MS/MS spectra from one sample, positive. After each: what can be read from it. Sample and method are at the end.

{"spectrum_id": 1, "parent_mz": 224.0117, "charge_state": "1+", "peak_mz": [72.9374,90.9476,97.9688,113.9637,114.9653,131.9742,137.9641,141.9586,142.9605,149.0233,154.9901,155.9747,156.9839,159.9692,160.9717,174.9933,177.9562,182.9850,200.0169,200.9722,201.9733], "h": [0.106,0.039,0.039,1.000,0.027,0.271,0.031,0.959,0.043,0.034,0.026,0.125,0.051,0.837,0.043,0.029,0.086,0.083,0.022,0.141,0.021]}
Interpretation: Likely inorganic or metal-containing ion. Estimated probability 0.80. Retention time: 5.0 min.

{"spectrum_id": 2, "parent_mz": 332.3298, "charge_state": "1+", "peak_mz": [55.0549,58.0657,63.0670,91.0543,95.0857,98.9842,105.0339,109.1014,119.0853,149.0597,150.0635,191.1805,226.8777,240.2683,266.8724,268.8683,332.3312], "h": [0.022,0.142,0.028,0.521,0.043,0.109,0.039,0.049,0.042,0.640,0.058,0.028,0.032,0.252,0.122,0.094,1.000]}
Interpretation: Composition C23H42N+; not identified further. Retention time: 5.1 min.

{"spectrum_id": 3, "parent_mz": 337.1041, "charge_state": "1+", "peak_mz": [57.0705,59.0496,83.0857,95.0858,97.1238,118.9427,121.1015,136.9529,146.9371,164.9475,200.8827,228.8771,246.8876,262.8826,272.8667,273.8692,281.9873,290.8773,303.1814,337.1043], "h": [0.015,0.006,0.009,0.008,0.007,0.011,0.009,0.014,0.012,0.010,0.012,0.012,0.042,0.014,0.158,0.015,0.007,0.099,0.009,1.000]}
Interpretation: Composition C18H18NaO5+; not identified further. This ion alone may not settle the call. Retention time: 5.0 min.

{"spectrum_id": 4, "parent_mz": 460.2705, "charge_state": "1+", "peak_mz": [69.0338,73.0286,89.0599,119.0856,120.0890,131.1089,133.0648,133.0862,135.0804,137.0103,147.0650,220.9058,248.9003,266.9113,281.1386,282.8058,370.3622,414.9689], "h": [0.023,0.031,0.056,1.000,0.113,0.027,0.252,0.103,0.276,0.026,0.027,0.034,0.034,0.036,0.046,0.029,0.030,0.027], "ion": ["","","","C9H11+","","","C9H9O+","","C9H11O+","","","","","","C15H21O5+","","",""]}
Interpretation: Likely formula C26H34O6 ([M+NH4]+, ion C26H38NO6+). A better scan would help confirm this. Estimated probability 0.76. Retention time: 5.0 min.

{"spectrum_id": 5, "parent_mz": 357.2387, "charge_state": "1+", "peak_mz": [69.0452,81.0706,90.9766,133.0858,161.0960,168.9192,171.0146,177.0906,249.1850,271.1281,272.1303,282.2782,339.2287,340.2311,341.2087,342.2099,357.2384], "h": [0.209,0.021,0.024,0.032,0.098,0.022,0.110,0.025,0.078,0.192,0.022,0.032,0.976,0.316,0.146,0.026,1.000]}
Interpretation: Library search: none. No formula scored well. Mass differences fit H2O to 339.2287. By mass alone: 69.0452 C3H5N2+. Retention time: 5.1 min.

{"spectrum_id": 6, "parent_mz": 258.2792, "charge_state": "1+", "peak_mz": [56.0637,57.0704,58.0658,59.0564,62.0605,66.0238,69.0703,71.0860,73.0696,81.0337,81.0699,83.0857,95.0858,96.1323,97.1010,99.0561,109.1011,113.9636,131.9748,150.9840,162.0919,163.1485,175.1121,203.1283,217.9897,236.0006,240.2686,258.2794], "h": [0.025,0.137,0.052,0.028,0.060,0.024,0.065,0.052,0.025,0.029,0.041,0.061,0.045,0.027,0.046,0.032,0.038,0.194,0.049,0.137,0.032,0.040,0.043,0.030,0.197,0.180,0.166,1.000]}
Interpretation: Likely formula C16H35NO ([M+H]+, ion C16H36NO+). Retention time: 5.0 min.

{"spectrum_id": 7, "parent_mz": 277.1797, "charge_state": "1+", "peak_mz": [57.0704,71.0858,89.0597,90.9767,91.0545,105.0698,107.0857,147.0440,148.0475,151.0959,157.0500,165.0547,166.0581,183.9124,203.1061,204.1106,213.9226,221.1173,222.1210,231.9330,235.1684,236.9386,253.8803,259.1695,263.1638,277.1778], "h": [0.621,0.062,0.141,0.077,0.020,0.025,0.025,0.631,0.077,0.021,0.086,1.000,0.096,0.024,0.184,0.020,0.254,0.448,0.071,0.078,0.112,0.027,0.036,0.032,0.087,0.103], "ion": ["C4H9+","C5H11+","","","","","","C9H7O2+","","","","C9H9O3+","","","C13H15O2+","","","C13H17O3+","","","C15H23O2+","","","","C16H23O3+","C17H25O3+ (precursor)"]}
Interpretation: [M+H]+ of C17H24O3; best candidate, uncertain: 3,5-Di-tert-butyl-4-hydroxycinnamic acid, (E)-, CC(C)(C)c1cc(C=CC(=O)O)cc(C(C)(C)C)c1O. Likely class: Cinnamic acids and derivatives. Estimated probability 0.69. Retention time: 5.0 min.
Chance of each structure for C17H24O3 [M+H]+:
3,5-Di-tert-butyl-4-hydroxycinnamic acid, (E)-, CC(C)(C)c1cc(C=CC(=O)O)cc(C(C)(C)C)c1O 0.69
6,8-ditert-butyl-2-hydroxy-2,3-dihydrochromen-4-one, CC(C)(C)c1cc2c(c(C(C)(C)C)c1)OC(O)CC2=O 0.04
not listed 0.27

{"spectrum_id": 8, "parent_mz": 715.5209, "charge_state": "1+", "peak_mz": [57.0339,59.0496,60.0530,73.0287,89.0598,115.0752,117.0911,118.0942,121.9654,133.0855,175.1329,183.1606,233.1783,244.9649,316.0709,332.7585,420.7742], "h": [0.038,1.000,0.024,0.032,0.051,0.051,0.301,0.026,0.021,0.036,0.134,0.026,0.026,0.025,0.023,0.026,0.026], "ion": ["","C3H7O+","","","C4H9O2+ (piece *COC(C)CO)","C6H11O2+","C6H13O2+","","","","C9H19O3+","","","","","",""]}
Interpretation: Likely PPG (12), CC(O)COC(C)COC(C)COC(C)COC(C)COC(C)COC(C)COC(C)COC(C)COC(C)COC(C)COC(C)CO (C36H74O13, [M+H]+). Likely class: Organooxygen compounds. Estimated probability 0.86. Retention time: 5.0 min.
Chance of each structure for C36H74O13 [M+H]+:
PPG (12), CC(O)COC(C)COC(C)COC(C)COC(C)COC(C)COC(C)COC(C)COC(C)COC(C)COC(C)COC(C)CO 0.86
not listed 0.14

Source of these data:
Mass spectrometer: Q Exactive
Study design: Fecal metabolomics of male Sprague Dawley rats fed a control diet or a prebiotic diet (galactooligosaccharides and polydextrose) over several weeks. Samples were collected at two research sites, alongside environmental and blank controls.
This injection: run type: blank
Title: ONR RatStudy
Tags: Sleep Deprivation
Accession: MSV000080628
